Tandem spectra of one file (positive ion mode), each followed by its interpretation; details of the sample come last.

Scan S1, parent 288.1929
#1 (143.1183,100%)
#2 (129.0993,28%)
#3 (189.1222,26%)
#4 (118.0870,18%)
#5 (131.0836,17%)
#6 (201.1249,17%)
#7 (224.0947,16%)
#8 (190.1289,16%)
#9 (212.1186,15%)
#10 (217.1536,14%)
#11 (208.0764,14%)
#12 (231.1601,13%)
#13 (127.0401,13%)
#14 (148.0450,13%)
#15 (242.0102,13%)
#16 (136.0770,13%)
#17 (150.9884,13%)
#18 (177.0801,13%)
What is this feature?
Small ions: 136.0770 C8H10NO+, 118.0870 C5H12NO2+. RT = 1.0 min

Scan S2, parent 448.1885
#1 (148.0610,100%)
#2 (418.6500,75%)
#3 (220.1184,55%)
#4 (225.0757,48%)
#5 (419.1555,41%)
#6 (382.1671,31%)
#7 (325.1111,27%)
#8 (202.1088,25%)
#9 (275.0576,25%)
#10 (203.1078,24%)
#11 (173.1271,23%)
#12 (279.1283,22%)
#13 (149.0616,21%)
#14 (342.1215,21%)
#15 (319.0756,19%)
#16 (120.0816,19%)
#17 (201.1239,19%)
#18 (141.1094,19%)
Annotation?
Small ions: 120.0816 C8H10N+. RT = 2.9 min

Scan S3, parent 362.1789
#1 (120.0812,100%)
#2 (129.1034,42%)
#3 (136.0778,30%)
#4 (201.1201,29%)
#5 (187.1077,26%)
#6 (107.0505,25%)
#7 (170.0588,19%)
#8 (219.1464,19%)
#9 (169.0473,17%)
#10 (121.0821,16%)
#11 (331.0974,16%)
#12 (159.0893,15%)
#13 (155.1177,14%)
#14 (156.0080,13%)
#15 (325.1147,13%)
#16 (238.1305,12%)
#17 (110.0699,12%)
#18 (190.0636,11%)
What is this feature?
Small ions: 129.1034 C6H13N2O+, 120.0812 C8H10N+. RT = 3.8 min

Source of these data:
Organism: Homo sapiens
Acquired on: maXis
Study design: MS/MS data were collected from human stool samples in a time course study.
Material: stool
Method: maXis instrument, MS/MS
Project: Human Stool Study from Human Stool
Keywords: Human, Time Course, Stool
